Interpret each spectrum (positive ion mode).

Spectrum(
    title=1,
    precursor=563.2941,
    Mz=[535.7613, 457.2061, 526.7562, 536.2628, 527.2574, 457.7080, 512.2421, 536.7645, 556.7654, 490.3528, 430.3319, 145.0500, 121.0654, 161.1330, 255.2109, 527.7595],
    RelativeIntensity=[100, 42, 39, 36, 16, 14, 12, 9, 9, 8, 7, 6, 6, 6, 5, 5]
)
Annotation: Low-mass fragments fit 161.1330 C12H17+, 145.0500 C6H9O4+. No formula scored well. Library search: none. Retention time: 4.2 min.

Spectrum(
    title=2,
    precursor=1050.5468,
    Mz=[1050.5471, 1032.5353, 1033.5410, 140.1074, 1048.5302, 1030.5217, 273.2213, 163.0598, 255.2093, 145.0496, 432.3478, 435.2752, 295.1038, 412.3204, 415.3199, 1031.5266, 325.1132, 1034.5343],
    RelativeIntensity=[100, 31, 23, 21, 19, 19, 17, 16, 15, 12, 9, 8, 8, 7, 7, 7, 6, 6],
    label=["C50H84NO22+ precursor", "C50H82NO21+ (H2O lost)", "", "", "", "", "C19H29O+", "C6H11O5+", "", "C6H9O4+", "C27H46NO3+", "C25H39O6+", "", "C27H42NO2+", "C27H43O3+", "", "C12H21O10+", ""]
)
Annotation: Ion formula probably C50H84NO22+. Estimated probability 0.52. Retention time: 4.4 min.

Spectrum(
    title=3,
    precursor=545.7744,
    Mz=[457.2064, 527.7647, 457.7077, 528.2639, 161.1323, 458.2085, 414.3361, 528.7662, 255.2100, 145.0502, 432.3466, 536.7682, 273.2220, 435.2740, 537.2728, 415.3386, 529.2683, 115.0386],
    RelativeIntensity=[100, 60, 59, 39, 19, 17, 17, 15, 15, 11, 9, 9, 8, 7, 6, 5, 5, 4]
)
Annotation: Losses from the precursor: H2O to 527.7647. Low-mass fragments fit 161.1323 C12H17+. No formula scored well. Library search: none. Retention time: 4.1 min.

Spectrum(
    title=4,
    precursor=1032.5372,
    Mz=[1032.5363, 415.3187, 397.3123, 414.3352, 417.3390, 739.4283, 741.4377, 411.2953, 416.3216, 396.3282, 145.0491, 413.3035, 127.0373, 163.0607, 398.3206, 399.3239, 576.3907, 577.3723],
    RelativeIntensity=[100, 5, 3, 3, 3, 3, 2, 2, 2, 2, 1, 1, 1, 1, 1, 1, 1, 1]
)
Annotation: Ion formula probably C50H82NO21+. Retention time: 4.5 min.

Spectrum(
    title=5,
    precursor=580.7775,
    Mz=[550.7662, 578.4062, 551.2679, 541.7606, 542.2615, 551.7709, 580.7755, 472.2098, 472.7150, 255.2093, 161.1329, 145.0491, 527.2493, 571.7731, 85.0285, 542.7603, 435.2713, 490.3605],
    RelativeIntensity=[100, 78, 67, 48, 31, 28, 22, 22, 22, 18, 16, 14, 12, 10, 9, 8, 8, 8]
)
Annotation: Losses from the precursor: CH2O to 550.7662. Low-mass fragments fit 161.1329 C12H17+, 85.0285 C4H5O2+. No formula scored well. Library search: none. Retention time: 4.2 min.

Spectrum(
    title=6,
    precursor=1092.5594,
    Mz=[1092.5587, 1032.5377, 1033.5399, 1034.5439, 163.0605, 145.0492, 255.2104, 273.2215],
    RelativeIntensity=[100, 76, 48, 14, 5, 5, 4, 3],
    label=["C52H86NO23+ precursor", "C50H82NO21+ (C2H4O2 lost)", "", "", "C6H11O5+", "C6H9O4+", "C19H27+", "C19H29O+"]
)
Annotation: Ion formula probably C52H86NO23+. Estimated probability 0.53. Retention time: 4.5 min.
Ranked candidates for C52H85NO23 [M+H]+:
- CC(=O)OC1CC(C)CNC12OC1CC3C4CCC5CC(OC6OC(CO)C(OC7OC(CO)C(O)C(OC8OCC(O)C(O)C8O)C7OC7OC(CO)C(O)C(O)C7O)C(O)C6O)CCC5(C)C4CCC3(C)C1C2C (0.40)
- not listed (0.60)

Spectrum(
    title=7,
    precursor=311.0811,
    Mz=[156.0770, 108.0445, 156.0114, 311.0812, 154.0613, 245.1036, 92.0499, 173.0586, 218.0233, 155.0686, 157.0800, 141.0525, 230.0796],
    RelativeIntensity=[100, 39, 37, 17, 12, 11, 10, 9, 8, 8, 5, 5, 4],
    label=["C6H10N3O2+ from *Nc1cc(OC)nc(OC)n1", "C6H6NO+", "C6H6NO2S+ from *S(=O)(=O)c1ccc(N)cc1", "C12H15N4O4S+ precursor", "C6H8N3O2+ from *Nc1cc(OC)nc(OC)n1", "C12H13N4O2+ (H2O2S lost)", "C6H6N+ from *c1ccc(N)cc1", "", "C6H8N3O4S+ from *S(=O)(=O)Nc1cc(OC)nc(OC)n1", "", "", "", ""]
)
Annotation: Likely Sulfadimethoxine, COc1cc(NS(=O)(=O)c2ccc(N)cc2)nc(OC)n1 (C12H14N4O4S, [M+H]+). Likely class: Benzene and substituted derivatives. Estimated probability 0.79. Retention time: 4.3 min.
Ranked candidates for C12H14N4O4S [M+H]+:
- Sulfadimethoxine, COc1cc(NS(=O)(=O)c2ccc(N)cc2)nc(OC)n1 (0.79)
- sulphamoprine, COc1cc(OC)nc(NS(=O)(=O)c2ccc(N)cc2)n1 (0.09)
- Sulfadoxine, COc1ncnc(NS(=O)(=O)c2ccc(N)cc2)c1OC (0.05)
- not listed (0.07)

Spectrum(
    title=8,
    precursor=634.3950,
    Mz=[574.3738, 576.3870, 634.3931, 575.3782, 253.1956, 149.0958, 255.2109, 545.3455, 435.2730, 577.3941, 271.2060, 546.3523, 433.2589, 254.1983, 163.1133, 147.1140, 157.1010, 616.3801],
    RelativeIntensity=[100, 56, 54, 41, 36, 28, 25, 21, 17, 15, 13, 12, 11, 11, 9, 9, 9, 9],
    label=["C33H52NO7+ (C2H4O2 lost)", "", "C35H56NO9+ precursor", "", "C19H25+", "C10H13O+", "C19H27+", "", "C25H39O6+", "", "C19H27O+", "", "C25H37O6+", "", "", "", "C12H13+", ""]
)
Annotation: Ion formula probably C35H56NO9+. Estimated probability 0.53. Retention time: 4.5 min.

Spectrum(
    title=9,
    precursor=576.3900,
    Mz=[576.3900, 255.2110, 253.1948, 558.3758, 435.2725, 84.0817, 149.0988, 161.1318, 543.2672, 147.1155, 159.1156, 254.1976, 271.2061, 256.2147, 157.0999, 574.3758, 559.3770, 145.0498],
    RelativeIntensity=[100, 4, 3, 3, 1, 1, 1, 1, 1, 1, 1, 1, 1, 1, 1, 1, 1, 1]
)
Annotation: Composition C33H54NO7+; not identified further. This scan alone may not settle the call. Retention time: 4.5 min.

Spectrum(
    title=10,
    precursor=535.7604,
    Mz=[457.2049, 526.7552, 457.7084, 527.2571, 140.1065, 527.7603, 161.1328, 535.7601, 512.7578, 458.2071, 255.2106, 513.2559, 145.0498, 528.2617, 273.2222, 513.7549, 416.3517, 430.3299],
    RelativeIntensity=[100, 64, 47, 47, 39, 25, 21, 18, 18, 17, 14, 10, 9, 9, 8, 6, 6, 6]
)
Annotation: Low-mass fragments fit 161.1328 C12H17+, 145.0498 C6H9O4+. No formula scored well. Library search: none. Retention time: 4.5 min.

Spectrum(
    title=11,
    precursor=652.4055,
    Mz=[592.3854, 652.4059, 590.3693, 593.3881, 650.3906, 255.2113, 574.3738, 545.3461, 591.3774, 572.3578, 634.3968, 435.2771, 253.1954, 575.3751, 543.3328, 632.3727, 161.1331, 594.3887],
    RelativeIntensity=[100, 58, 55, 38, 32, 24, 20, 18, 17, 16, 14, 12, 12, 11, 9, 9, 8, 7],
    label=["C33H54NO8+ (C2H4O2 lost)", "C35H58NO10+ precursor", "C33H52NO8+ (C2H6O2 lost)", "", "", "C19H27+", "C33H52NO7+ (C2H6O3 lost)", "C32H49O7+", "C33H53NO8+•", "C33H50NO7+ (C2H8O3 lost)", "C35H56NO9+ (H2O lost)", "", "C19H25+", "", "C32H47O7+", "", "C12H17+", ""]
)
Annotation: C35H58NO10+; most likely C35H57NO10 as [M+H]+. No structure assigned. This scan alone may not settle the call. Estimated probability 0.80. Retention time: 4.2 min.
Ranked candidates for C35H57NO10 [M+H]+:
- CC(=O)OC1CC(CO)CNC12OC1CC3C4CCC5CC(OC6OC(CO)C(O)C(O)C6O)CCC5(C)C4CCC3(C)C1C2C (in silico) (0.15)
- not listed (0.85)

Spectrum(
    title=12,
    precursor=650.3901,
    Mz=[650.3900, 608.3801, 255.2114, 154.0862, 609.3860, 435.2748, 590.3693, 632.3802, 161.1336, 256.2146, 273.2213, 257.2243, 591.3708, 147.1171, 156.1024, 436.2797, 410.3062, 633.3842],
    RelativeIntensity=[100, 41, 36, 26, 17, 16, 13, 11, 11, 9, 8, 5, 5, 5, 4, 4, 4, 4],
    label=["C35H56NO10+ precursor", "C33H54NO9+ (C2H2O lost)", "C19H27+", "C8H12NO2+", "", "C25H39O6+", "C33H52NO8+ (C2H4O2 lost)", "C35H54NO9+ (H2O lost)", "", "", "C19H29O+", "", "", "C11H15+", "C8H14NO2+", "", "C27H40NO2+", ""]
)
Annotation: Ion formula probably C35H56NO10+. Estimated probability 0.74. Retention time: 4.5 min.

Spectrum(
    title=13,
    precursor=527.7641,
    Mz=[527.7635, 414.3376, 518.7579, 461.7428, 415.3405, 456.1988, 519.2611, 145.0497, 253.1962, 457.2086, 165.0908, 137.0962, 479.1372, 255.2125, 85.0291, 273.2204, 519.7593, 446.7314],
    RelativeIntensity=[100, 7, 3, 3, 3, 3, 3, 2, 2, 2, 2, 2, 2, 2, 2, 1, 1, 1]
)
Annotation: Low-mass fragments fit 145.0497 C6H9O4+, 137.0962 C9H13O+. No formula scored well. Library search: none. Retention time: 4.5 min.

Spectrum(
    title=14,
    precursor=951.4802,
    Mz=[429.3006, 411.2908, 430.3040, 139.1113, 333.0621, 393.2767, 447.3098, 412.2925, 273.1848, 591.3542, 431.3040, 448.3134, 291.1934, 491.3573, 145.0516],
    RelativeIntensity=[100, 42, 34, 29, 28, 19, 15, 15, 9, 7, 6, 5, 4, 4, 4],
    label=["C27H41O4+", "C27H39O3+", "", "C9H15O+", "", "", "C27H43O5+", "", "C18H25O2+", "C33H51O9+", "", "", "", "C26H51O8+", ""]
)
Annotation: C45H75O21+; most likely C45H74O21 as [M+H]+. No structure assigned. Likely class: Steroids and steroid derivatives. Estimated probability 0.80. Retention time: 4.3 min.

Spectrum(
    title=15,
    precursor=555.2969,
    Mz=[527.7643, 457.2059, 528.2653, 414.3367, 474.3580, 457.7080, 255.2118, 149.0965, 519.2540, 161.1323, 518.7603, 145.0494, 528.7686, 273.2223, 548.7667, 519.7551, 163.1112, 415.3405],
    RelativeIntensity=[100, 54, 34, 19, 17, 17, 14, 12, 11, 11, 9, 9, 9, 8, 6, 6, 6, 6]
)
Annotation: Low-mass fragments fit 161.1323 C12H17+, 149.0965 C10H13O+, 145.0494 C6H9O4+. No formula scored well. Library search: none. Retention time: 4.3 min.

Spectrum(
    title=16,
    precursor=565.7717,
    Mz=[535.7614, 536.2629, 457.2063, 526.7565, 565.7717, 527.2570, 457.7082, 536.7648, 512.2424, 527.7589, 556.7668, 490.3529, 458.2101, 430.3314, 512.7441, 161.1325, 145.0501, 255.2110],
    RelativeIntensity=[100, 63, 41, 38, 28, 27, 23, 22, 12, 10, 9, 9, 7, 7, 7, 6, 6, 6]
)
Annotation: Losses from the precursor: CH2O to 535.7614. Low-mass fragments fit 161.1325 C12H17+, 145.0501 C6H9O4+. No formula scored well. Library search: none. Retention time: 4.2 min.

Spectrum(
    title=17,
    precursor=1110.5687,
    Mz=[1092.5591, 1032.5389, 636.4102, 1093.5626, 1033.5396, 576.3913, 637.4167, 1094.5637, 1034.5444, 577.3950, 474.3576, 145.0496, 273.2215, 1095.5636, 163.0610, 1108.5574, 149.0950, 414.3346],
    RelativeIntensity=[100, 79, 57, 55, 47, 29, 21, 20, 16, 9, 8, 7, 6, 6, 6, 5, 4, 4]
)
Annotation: Losses from the precursor: H2O to 1092.5591. Low-mass fragments fit 145.0496 C6H9O4+. No formula scored well. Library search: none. Retention time: 4.3 min.

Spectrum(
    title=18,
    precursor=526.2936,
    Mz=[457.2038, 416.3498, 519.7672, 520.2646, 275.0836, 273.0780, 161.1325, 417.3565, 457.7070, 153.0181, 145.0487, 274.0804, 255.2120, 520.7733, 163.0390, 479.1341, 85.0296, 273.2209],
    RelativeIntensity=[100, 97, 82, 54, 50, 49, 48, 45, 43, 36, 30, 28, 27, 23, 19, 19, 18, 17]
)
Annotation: Low-mass fragments fit 161.1325 C12H17+. No formula scored well. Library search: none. Retention time: 4.3 min.

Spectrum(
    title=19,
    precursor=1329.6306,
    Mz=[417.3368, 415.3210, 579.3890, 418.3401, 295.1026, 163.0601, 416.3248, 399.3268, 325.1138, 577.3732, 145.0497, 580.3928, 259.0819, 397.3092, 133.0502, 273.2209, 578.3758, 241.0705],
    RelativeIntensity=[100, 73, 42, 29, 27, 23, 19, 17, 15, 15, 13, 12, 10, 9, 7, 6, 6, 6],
    label=["C27H45O3+", "C27H43O3+", "", "", "C11H19O9+", "C6H11O5+", "", "C27H43O2+", "C12H21O10+", "", "C6H9O4+", "", "C11H15O7+", "C27H41O2+", "C5H9O4+", "C19H29O+", "", "C11H13O6+"]
)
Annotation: Ion formula probably C61H101O31+. Estimated probability 0.53. Retention time: 4.4 min.

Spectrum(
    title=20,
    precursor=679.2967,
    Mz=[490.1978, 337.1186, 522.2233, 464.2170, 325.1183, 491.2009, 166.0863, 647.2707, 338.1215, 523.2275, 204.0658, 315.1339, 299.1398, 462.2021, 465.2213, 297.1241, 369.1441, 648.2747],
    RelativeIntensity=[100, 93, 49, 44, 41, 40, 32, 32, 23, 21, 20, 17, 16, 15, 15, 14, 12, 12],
    label=["C27H28N3O6+", "C19H17N2O4+", "C28H32N3O7+", "C26H30N3O5+", "C18H17N2O4+", "", "C9H12NO2+", "C34H39N4O9+ (CH4O lost)", "", "", "C11H10NO3+", "C17H19N2O4+", "C17H19N2O3+", "C26H28N3O5+", "", "C17H17N2O3+", "C20H21N2O5+", ""]
)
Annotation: [M+H]+ of C35H42N4O10; best candidate, uncertain: Hv-NCC-1, COC(=O)C1C(=O)c2c([nH]c(Cc3[nH]c(C=O)c(C)c3CCO)c2C)C1c1[nH]c(CC2NC(=O)C(C(O)CO)=C2C)c(C)c1CCC(=O)O. Estimated probability 0.69. Retention time: 4.3 min.
Ranked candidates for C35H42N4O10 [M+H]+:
- Hv-NCC-1, COC(=O)C1C(=O)c2c([nH]c(Cc3[nH]c(C=O)c(C)c3CCO)c2C)C1c1[nH]c(CC2NC(=O)C(C(O)CO)=C2C)c(C)c1CCC(=O)O (0.69)
- not listed (0.31)

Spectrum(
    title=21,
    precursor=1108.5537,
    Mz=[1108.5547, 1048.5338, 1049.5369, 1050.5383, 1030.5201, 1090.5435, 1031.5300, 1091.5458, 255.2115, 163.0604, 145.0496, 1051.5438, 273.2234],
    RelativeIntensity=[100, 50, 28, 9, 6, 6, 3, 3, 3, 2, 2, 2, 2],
    label=["C52H86NO24+ precursor", "C50H82NO22+ (C2H4O2 lost)", "", "", "C50H80NO21+ (C2H6O3 lost)", "C52H84NO23+ (H2O lost)", "", "", "C19H27+", "C6H11O5+", "C6H9O4+", "", ""]
)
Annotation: [M+H]+ of C52H85NO24; a weak lead is CC(=O)OC1C(C)CNC2C(C)C3C(CC4C5CCC6CC(OC7OC(CO)C(OC8OC(CO)C(O)C(OC9OCC(O)C(O)C9O)C8OC8OC(CO)C(O)C(O)C8O)C(O)C7O)CCC6(C)C5CCC43C)OC21O or something close to it. Likely class: Steroids and steroid derivatives. This scan alone may not settle the call. Estimated probability 0.67. Retention time: 4.2 min.
Ranked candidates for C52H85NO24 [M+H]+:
- CC(=O)OC1C(C)CNC2C(C)C3C(CC4C5CCC6CC(OC7OC(CO)C(OC8OC(CO)C(O)C(OC9OCC(O)C(O)C9O)C8OC8OC(CO)C(O)C(O)C8O)C(O)C7O)CCC6(C)C5CCC43C)OC21O (0.14)
- CC(=O)OC1CC(CO)CNC12OC1CC3C4CCC5CC(OC6OC(CO)C(OC7OC(CO)C(O)C(OC8OCC(O)C(O)C8O)C7OC7OC(CO)C(O)C(O)C7O)C(O)C6O)CCC5(C)C4CCC3(C)C1C2C (in silico) (0.04)
- not listed (0.82)

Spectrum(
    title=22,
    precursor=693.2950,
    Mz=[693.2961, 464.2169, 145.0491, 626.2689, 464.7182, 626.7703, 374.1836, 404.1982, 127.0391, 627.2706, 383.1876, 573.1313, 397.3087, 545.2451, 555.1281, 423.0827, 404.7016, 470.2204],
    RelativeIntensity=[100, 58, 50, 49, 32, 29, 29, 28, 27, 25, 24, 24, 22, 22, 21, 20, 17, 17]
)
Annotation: Low-mass fragments fit 127.0391 C6H7O3+. No formula scored well. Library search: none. Retention time: 4.4 min.

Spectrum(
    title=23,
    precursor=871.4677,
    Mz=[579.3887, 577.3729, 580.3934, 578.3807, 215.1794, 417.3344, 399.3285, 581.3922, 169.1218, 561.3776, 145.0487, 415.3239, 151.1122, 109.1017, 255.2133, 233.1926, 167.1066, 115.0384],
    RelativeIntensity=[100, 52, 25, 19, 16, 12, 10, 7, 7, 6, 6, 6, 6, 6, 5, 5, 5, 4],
    label=["C33H55O8+", "C33H53O8+", "", "C33H54O8+•", "C16H23+", "", "", "", "C10H17O2+", "C33H53O7+", "C6H9O4+", "", "C10H15O+", "C8H13+", "", "", "C10H15O2+", "C5H7O3+"]
)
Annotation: Ion formula probably C44H71O17+. Estimated probability 0.74. Retention time: 4.4 min.

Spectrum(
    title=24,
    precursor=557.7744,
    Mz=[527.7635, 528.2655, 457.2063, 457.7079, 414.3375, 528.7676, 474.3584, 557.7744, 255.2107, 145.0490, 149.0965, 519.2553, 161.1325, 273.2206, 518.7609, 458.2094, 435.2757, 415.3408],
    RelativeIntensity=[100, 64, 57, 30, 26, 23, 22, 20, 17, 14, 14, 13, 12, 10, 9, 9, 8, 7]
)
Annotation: Losses from the precursor: CH2O to 527.7635. Low-mass fragments fit 161.1325 C12H17+, 149.0965 C10H13O+. No formula scored well. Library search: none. Retention time: 4.3 min.

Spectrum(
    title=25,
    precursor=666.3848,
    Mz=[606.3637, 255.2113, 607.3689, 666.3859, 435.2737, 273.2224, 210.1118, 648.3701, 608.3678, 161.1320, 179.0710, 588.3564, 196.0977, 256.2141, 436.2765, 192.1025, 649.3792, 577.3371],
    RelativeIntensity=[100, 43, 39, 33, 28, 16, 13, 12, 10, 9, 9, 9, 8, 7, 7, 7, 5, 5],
    label=["C33H52NO9+ (C2H4O2 lost)", "C19H27+", "", "C35H56NO11+ precursor", "C25H39O6+", "C19H29O+", "C11H16NO3+", "", "", "C12H17+", "C10H11O3+", "", "C10H14NO3+", "", "", "C11H14NO2+", "", "C32H49O9+ (C3H7NO2 lost)"]
)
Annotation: Ion formula probably C35H56NO11+. Estimated probability 0.59. Retention time: 4.2 min.
Ranked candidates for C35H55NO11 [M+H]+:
- CC(=O)OC1CC(C(=O)O)CNC12OC1CC3C4CCC5CC(OC6OC(CO)C(O)C(O)C6O)CCC5(C)C4CCC3(C)C1C2C (in silico) (0.11)
- not listed (0.89)

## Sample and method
Source given for the study: food metagenome
Mass spectrometer: maXis
Preparation in this study: Ethanol extraction (FoodOmics protocol); C18 reversed-phase UHPLC; Bruker maXis Impact qTOF, positive polarity, MS and MS/MS.
Extract: ethanol
Method: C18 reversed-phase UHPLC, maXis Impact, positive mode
Material: tomato
Time: Day 5
Title: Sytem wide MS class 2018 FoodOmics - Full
